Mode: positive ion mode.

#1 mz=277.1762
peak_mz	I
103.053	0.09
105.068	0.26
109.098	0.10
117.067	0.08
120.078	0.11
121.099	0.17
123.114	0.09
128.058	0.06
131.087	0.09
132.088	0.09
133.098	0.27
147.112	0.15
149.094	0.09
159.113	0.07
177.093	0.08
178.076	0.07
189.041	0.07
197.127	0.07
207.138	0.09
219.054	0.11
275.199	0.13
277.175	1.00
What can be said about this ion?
By mass alone: 159.113 C7H15N2O2+, 147.112 C6H15N2O2+. tR 251 s.

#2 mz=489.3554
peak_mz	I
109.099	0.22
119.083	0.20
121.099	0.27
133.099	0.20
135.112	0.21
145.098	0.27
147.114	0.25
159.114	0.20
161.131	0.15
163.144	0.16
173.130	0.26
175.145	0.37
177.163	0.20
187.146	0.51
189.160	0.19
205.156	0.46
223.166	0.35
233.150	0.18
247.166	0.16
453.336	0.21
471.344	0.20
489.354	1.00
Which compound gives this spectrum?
Ion formula C30H49O5+; adduct and structure open. A better scan would help confirm this. Some main peaks are unassigned, so the spectrum may be mixed. tR 251 s.

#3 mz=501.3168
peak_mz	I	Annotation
107.082	0.12
119.083	0.11
133.098	0.17
137.096	0.13	C9H13O+
145.099	0.16
147.115	0.22
157.099	0.11
159.115	0.22
161.129	0.13
163.109	0.10	C9H16NaO+
165.088	0.10	C8H14NaO2+
165.128	0.11	C11H17O+
171.114	0.15
175.107	0.10
199.110	0.11
227.137	0.12
231.135	0.11	C13H20NaO2+
233.151	0.18	C13H22NaO2+
315.161	0.10
465.302	0.16
483.309	0.27	C28H44NaO5+
501.321	1.00	precursor
Which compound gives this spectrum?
Tentative composition C28H46NaO6+. Estimated probability 0.60. tR 255 s.

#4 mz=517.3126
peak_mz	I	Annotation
95.083	0.37
119.083	0.42
133.098	0.60
135.113	0.38
147.113	0.42
157.095	0.45
161.094	0.40	C9H14NaO+
171.113	0.45
173.130	0.71
175.145	0.44
185.130	0.36
189.125	0.39	C11H18NaO+
190.048	0.68
199.145	0.39
201.127	0.38	C14H17O+
203.140	0.48	C12H20NaO+
213.125	0.50	C13H18NaO+
219.135	0.38	C12H20NaO2+
237.164	0.39	C18H21+
257.150	0.41	C15H22NaO2+
499.302	0.70	C28H44NaO6+
517.311	1.00	precursor
What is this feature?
Tentative composition C28H46NaO7+. Estimated probability 0.77. tR 261 s.

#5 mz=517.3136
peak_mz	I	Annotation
123.077	0.35	C6H12NaO+
133.100	0.62
145.099	0.48
159.115	0.33
171.114	0.47
173.129	1.00
175.110	0.48	C10H16NaO+
185.130	0.33
187.110	0.36
187.144	0.35
189.126	0.36	C11H18NaO+
203.144	0.39	C14H19O+
207.136	0.69	C11H20NaO2+
213.127	0.37	C15H17O+
217.123	0.36	C14H17O2+
231.135	0.35	C13H20NaO2+
261.147	0.37	C16H21O3+
319.136	0.65
481.297	0.51
499.304	0.34	C28H44NaO6+
501.305	0.50
517.314	0.92	precursor
What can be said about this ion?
Tentative composition C28H46NaO7+. A better scan would help confirm this. Estimated probability 0.87. tR 238 s.

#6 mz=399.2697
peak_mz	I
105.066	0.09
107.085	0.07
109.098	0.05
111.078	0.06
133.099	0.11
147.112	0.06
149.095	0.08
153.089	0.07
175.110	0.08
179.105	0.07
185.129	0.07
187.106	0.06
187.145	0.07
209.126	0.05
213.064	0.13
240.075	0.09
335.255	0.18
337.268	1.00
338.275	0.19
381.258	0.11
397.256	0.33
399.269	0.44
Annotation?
Tentative composition C20H40NaO6+. A better scan would help confirm this. tR 240 s.

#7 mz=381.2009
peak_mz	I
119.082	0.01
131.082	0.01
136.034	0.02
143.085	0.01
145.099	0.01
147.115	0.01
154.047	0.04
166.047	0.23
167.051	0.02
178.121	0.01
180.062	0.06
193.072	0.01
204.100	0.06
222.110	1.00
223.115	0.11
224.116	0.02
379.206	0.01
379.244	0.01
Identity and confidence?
Candidate ion formulas, none certain: C19H29N2O6+ (62% of fragment height). tR 249 s.

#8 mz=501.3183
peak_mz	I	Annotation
107.083	0.30
121.098	0.36
133.099	0.59
145.100	0.35
149.095	0.29	C8H14NaO+
159.114	0.43
161.131	0.40
171.114	0.31
173.094	0.31	C10H14NaO+
173.132	0.46	C13H17+
177.089	0.35	C9H14NaO2+
187.110	0.29	C11H16NaO+
187.147	0.38	C14H19+
189.124	0.37	C11H18NaO+
189.163	0.30	C14H21+
201.124	0.42	C12H18NaO+
208.095	0.55
213.126	0.29	C15H17O+
231.137	0.32	C15H19O2+
483.302	0.32
499.308	0.29
501.317	1.00	precursor
Annotation?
Tentative composition C28H46NaO6+. A better scan would help confirm this. Estimated probability 0.78. tR 253 s.

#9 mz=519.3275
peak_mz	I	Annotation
107.083	0.44
133.099	0.55
135.113	0.42
143.083	0.53
157.097	0.43
159.114	0.50
171.115	0.52
173.129	0.45
175.108	0.68	C10H16NaO+
183.115	0.49
185.129	0.46
187.109	0.69	C11H16NaO+
187.144	0.44
189.124	0.53	C11H18NaO+
201.126	0.51	C14H17O+
201.163	0.48
219.136	0.44	C12H20NaO2+
231.135	0.54	C13H20NaO2+
483.308	0.44
501.290	0.64
517.280	0.85
517.310	1.00
Best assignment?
Tentative composition C28H48NaO7+. Another ion of the same compound would help confirm this. Estimated probability 0.60. tR 259 s.

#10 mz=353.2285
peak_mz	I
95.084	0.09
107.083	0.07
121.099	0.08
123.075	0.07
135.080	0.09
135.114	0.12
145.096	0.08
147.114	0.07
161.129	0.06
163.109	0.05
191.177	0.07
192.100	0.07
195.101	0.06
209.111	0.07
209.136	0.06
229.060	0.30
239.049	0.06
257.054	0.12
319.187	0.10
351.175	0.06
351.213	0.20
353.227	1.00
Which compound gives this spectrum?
Mass differences fit C6H10O5 to 191.177. By mass alone: 161.129 C7H17N2O2+. tR 262 s.

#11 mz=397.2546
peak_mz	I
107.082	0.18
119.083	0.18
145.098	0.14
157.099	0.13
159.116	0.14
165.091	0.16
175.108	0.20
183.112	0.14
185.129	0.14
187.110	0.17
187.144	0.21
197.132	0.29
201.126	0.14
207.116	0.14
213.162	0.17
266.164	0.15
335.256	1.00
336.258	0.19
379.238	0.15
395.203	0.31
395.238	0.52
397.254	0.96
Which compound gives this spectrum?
Not annotated. tR 247 s.

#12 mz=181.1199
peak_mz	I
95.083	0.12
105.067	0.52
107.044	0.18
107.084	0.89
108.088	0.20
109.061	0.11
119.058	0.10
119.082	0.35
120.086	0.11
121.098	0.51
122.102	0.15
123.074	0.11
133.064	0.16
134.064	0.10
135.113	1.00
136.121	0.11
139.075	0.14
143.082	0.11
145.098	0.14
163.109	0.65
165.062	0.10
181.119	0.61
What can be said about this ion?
Mass differences fit H2O to 163.109, CH2O2 to 135.113. By mass alone: 119.082 C4H11N2O2+. tR 264 s.

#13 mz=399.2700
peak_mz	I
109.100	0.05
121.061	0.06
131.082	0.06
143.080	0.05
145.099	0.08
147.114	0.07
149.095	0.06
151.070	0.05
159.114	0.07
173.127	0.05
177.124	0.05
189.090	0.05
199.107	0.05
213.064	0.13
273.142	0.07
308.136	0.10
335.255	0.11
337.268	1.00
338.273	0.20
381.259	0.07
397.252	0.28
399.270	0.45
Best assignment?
Tentative composition C20H40NaO6+. A better scan would help confirm this. tR 241 s.

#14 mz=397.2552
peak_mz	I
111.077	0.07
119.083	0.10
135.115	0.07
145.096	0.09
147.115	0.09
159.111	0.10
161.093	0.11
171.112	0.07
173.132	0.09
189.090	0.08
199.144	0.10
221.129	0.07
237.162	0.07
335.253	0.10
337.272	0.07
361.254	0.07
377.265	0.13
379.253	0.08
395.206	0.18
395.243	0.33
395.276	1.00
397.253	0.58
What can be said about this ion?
By mass alone: 173.132 C13H17+. tR 244 s.

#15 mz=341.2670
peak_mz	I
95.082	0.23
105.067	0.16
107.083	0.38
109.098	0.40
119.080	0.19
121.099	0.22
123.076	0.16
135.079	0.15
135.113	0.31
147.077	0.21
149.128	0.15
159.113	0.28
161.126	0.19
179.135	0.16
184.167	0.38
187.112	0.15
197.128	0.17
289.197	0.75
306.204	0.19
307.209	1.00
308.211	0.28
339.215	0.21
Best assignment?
Tentative composition C20H37O4+. A better scan would help confirm this. Some main peaks are unassigned, so the spectrum may be mixed. tR 241 s.

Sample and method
Organism: Atta texana
Acquired on: maXis
Sample metadata: material: fungus garden; extract: dichloromethane-methanol (2:1); setting: fungus garden layer A; method: C18 reversed phase LC, maXis Q-TOF, ESI positive
Data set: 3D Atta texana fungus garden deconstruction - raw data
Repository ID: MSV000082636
